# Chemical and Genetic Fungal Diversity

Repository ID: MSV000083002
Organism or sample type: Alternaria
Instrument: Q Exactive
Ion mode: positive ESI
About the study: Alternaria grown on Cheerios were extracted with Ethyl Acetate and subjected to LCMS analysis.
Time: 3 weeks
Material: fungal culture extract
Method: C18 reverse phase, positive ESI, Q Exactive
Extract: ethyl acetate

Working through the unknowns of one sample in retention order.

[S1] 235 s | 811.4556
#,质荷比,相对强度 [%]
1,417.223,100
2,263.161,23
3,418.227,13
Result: Tentative composition C44H68NaO12+. This ion alone may not settle the call. Estimated probability 0.76.
Peaks:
263.161 = C14H24NaO3+
417.223 = C22H34NaO6+

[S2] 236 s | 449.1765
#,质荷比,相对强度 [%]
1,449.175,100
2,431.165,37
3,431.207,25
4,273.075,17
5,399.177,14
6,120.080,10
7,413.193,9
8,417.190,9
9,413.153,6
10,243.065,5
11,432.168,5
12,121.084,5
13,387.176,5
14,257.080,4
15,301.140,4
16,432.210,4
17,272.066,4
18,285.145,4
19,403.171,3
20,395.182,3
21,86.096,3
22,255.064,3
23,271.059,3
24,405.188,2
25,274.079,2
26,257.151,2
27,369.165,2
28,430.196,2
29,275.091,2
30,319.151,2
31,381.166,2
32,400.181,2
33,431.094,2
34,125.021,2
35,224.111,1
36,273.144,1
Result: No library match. No formula scored well. Mass differences fit H2O to 431.165. Small ions: 120.080 C8H10N+, 86.096 C5H12N+. Often a marker: 120.080 (phenylalanine immonium); isomers are possible.

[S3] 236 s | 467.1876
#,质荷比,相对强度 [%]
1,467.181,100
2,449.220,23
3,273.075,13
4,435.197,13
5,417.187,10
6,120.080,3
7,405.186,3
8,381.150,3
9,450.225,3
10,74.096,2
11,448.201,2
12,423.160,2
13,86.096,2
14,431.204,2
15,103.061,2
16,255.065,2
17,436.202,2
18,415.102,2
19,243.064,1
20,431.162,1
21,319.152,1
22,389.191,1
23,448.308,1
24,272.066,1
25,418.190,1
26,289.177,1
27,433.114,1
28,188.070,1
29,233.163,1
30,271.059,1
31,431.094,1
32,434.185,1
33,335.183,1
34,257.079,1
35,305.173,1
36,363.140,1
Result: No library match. No formula scored well. Small ions: 120.080 C8H10N+, 86.096 C5H12N+, 74.096 C4H12N+.

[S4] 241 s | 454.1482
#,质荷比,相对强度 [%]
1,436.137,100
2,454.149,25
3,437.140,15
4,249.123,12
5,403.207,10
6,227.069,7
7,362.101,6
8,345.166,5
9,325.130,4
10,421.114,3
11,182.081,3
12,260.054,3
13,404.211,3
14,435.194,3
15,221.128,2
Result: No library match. Candidate ion formulas, none certain: C16H28N3O10S+ (72% of fragment height). Mass differences fit H2O to 436.137.

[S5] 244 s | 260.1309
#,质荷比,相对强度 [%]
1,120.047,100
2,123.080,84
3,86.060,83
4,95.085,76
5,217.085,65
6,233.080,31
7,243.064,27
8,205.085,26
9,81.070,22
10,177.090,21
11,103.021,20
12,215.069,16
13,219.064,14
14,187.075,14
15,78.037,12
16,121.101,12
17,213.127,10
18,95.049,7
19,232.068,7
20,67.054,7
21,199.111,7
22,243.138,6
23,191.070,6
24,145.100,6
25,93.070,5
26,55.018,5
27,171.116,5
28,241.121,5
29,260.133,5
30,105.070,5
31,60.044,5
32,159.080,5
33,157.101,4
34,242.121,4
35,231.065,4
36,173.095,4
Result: Ion C12H22NO3S+, likely [M+H]+ of C12H21NO3S; structure open. Estimated probability 0.77.
Peaks:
55.018 = C3H3O+
60.044 = C2H6NO+
67.054 = C5H7+
78.037 = C2H8NS+
81.070 = C6H9+
86.060 = C4H8NO+
93.070 = C7H9+
95.049 = C6H7O+
95.085 = C7H11+
103.021 = C4H7OS+
105.070 = C8H9+
120.047 = C4H10NOS+
121.101 = C9H13+
123.080 = C8H11O+
145.100 = C11H13+
157.101 = C12H13+
159.080 = C11H11O+
173.095 = C12H13O+
177.090 = C11H13O2+
242.121 = C12H20NO2S+
260.133 = C12H22NO3S+ (precursor)

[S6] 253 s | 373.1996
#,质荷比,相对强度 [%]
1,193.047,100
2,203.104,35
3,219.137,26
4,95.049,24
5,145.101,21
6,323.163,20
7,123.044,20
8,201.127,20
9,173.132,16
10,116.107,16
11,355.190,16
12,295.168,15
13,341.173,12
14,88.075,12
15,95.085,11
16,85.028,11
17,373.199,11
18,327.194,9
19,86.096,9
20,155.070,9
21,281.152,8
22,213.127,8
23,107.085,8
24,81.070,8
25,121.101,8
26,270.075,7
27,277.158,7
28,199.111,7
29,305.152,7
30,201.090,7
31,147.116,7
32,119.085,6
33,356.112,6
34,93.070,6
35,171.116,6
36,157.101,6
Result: The ion is C22H29O5+. Class: Prenol lipids. Estimated probability 1.00.
Peaks:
81.070 = C6H9+
85.028 = C4H5O2+
93.070 = C7H9+
95.049 = C6H7O+
95.085 = C7H11+
107.085 = C8H11+
119.085 = C9H11+
121.101 = C9H13+
123.044 = C7H7O2+
145.101 = C11H13+
147.116 = C11H15+
155.070 = C8H11O3+
157.101 = C12H13+
171.116 = C13H15+
173.132 = C13H17+
199.111 = C14H15O+
201.090 = C13H13O2+
201.127 = C14H17O+
213.127 = C15H17O+
219.137 = C14H19O2+
277.158 = C20H21O+
281.152 = C19H21O2+
295.168 = C20H23O2+
305.152 = C21H21O2+
323.163 = C21H23O3+
327.194 = C21H27O3+
341.173 = C21H25O4+
355.190 = C22H27O4+
373.199 = C22H29O5+ (precursor)

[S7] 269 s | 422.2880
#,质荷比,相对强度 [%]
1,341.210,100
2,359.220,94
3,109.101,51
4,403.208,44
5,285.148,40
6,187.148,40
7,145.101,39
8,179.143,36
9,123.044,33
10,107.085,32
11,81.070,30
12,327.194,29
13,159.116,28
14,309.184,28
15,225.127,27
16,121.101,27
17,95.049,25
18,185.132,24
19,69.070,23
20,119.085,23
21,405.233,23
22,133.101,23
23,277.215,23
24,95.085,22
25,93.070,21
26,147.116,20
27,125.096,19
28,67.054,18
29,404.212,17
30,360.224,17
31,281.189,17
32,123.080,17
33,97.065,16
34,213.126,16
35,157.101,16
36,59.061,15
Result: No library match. Candidate ion formulas, none certain: C24H40NO5+ (89% of fragment height). Under C24H40NO5+: main product ions: 359.220 C22H31O4+, 341.210 C22H29O3+, 327.194 C21H27O3+, 309.184 C21H25O2+, 277.215 C18H29O2+, 225.127 C16H17O+, 213.126 C15H17O+, 187.148 C14H19+, 185.132 C14H17+, 179.143 C12H19O+, 159.116 C12H15+, 157.101 C12H13+, 147.116 C11H15+, 145.101 C11H13+, 133.101 C10H13+, 125.096 C8H13O+, 123.080 C8H11O+, 123.044 C7H7O2+, 121.101 C9H13+, 119.085 C9H11+, 109.101 C8H13+, 107.085 C8H11+, 97.065 C6H9O+, 95.085 C7H11+, 95.049 C6H7O+, 93.070 C7H9+, 81.070 C6H9+, 69.070 C5H9+, 67.054 C5H7+.

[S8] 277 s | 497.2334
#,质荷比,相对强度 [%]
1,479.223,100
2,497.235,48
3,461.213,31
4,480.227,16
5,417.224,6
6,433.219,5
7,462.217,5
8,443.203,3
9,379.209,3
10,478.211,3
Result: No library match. No formula scored well. Mass differences fit H2O to 479.223, 2 H2O to 461.213.

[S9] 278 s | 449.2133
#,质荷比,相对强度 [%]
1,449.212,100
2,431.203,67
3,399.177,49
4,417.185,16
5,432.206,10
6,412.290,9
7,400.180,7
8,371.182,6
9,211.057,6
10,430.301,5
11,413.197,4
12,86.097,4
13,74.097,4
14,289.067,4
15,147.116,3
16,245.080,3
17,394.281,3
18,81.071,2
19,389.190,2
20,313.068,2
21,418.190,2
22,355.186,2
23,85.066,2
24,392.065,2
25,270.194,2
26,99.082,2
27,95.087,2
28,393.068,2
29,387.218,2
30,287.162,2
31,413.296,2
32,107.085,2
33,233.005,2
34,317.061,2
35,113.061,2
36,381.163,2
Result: Ion C22H34NaO8+, likely [M+Na]+ of C22H34O8; structure open. Estimated probability 0.77.
Peaks:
147.116 = C11H15+
211.057 = C8H12NaO5+
245.080 = C14H13O4+
289.067 = C13H14NaO6+
371.182 = C20H28NaO5+
431.203 = C22H32NaO7+
449.212 = C22H34NaO8+ (precursor)

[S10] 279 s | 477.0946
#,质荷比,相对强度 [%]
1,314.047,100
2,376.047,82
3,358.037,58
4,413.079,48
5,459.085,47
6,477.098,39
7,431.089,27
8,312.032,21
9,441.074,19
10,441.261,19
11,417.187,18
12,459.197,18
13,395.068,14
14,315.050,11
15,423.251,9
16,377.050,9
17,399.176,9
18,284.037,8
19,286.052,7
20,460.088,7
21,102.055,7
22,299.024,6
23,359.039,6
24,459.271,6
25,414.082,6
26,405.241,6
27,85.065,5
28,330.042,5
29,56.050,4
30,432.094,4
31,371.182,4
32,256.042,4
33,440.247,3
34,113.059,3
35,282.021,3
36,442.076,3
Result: Tentative composition C21H21N2O9S+. Estimated probability 0.77.
Peaks:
56.050 = C3H6N+
85.065 = C5H9O+
102.055 = C4H8NO2+
284.037 = C15H10NO3S+
286.052 = C15H12NO3S+
312.032 = C16H10NO4S+
314.047 = C16H12NO4S+
330.042 = C16H12NO5S+
358.037 = C17H12NO6S+
376.047 = C17H14NO7S+
395.068 = C20H15N2O5S+
413.079 = C20H17N2O6S+
431.089 = C20H19N2O7S+
441.074 = C21H17N2O7S+
459.085 = C21H19N2O8S+
477.098 = C21H21N2O9S+ (precursor)

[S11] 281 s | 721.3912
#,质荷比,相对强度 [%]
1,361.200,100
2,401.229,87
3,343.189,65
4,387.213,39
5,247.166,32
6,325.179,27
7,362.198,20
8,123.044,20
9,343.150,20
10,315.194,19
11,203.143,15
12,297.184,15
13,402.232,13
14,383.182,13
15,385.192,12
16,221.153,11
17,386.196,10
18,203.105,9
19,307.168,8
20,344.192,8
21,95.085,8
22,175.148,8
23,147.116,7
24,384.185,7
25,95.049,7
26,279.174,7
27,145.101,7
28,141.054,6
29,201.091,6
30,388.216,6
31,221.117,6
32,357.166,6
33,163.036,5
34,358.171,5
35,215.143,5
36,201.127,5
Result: The ion is C42H57O10+. This scan alone may not settle the call. Estimated probability 0.93.
Peaks:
95.049 = C6H7O+
95.085 = C7H11+
123.044 = C7H7O2+
141.054 = C7H9O3+
145.101 = C11H13+
147.116 = C11H15+
175.148 = C13H19+
201.091 = C13H13O2+
201.127 = C14H17O+
203.143 = C14H19O+
215.143 = C15H19O+
221.117 = C13H17O3+
221.153 = C14H21O2+
279.174 = C20H23O+
297.184 = C20H25O2+
307.168 = C21H23O2+
315.194 = C20H27O3+
325.179 = C21H25O3+
343.189 = C21H27O4+
361.200 = C21H29O5+

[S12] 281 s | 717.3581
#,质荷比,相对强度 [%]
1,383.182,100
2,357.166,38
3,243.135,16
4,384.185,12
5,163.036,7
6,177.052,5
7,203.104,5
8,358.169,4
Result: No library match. Candidate ion formulas, none certain: C40H54NaO10+ (97% of fragment height). If right, neutral C40H54O10, [M+Na]+. Under C40H54NaO10+: main product ions: 383.182 C21H28NaO5+, 357.166 C19H26NaO5+, 243.135 C14H20NaO2+, 203.104 C11H16NaO2+, 177.052 C8H10NaO3+, 163.036 C7H8NaO3+.

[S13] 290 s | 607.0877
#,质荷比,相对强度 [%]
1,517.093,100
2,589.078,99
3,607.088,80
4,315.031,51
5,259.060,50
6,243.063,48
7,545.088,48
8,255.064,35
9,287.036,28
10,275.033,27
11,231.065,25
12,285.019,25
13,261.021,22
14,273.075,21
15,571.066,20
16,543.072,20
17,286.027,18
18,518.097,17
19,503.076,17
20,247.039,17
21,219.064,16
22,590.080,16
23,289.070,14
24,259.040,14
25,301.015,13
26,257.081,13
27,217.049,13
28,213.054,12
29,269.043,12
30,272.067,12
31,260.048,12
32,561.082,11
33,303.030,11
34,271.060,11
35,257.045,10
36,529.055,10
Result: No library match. No formula scored well. Mass differences fit H2O to 589.078, 2 H2O to 571.066, CH2O2 to 561.082, CH2O2 + H2O to 543.072.

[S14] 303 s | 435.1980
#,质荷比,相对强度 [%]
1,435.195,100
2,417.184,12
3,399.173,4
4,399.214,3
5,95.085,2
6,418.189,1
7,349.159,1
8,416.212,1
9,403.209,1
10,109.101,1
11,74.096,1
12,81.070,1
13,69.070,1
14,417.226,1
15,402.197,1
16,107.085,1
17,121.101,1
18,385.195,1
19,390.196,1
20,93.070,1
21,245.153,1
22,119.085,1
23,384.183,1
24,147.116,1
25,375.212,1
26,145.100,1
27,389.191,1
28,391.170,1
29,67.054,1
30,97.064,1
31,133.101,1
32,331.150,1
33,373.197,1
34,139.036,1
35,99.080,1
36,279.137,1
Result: Ion C21H32NaO8+, likely [M+Na]+ of C21H32O8; structure open.

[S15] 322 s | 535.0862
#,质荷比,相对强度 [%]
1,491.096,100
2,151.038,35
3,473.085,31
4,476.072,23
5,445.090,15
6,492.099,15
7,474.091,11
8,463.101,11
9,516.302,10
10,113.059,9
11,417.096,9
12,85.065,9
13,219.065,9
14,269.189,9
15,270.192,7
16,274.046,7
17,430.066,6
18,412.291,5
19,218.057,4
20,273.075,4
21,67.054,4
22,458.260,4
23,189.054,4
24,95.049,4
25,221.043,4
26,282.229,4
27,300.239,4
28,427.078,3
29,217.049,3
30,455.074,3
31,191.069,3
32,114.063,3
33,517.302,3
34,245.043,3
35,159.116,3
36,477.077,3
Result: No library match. Candidate ion formulas, none certain: C27H19O12+ (75% of fragment height). Under C27H19O12+: main product ions: 491.096 C26H19O10+, 473.085 C26H17O9+, 463.101 C25H19O9+, 445.090 C25H17O8+, 417.096 C24H17O7+, 273.075 C15H13O5+, 219.065 C12H11O4+, 189.054 C11H9O3+, 151.038 C8H7O3+, 67.054 C5H7+. Mass differences fit CO2 to 491.096.

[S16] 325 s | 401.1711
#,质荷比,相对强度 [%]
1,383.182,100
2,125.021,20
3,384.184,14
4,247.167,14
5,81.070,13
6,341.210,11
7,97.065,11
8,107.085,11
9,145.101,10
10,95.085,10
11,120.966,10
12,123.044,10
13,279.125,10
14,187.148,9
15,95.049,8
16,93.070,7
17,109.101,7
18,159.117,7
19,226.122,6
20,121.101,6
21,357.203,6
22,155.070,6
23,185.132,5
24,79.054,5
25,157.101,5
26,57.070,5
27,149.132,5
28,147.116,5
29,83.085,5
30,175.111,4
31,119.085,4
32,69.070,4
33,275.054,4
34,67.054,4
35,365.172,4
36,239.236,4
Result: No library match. No formula scored well. Small ions: 159.117 C12H15+, 155.070 C8H11O3+, 145.101 C11H13+, 123.044 C7H7O2+, 121.101 C9H13+, 109.101 C8H13+, 107.085 C8H11+, 97.065 C6H9O+, 95.085 C7H11+, 95.049 C6H7O+, 93.070 C7H9+, 81.070 C6H9+, 79.054 C6H7+.
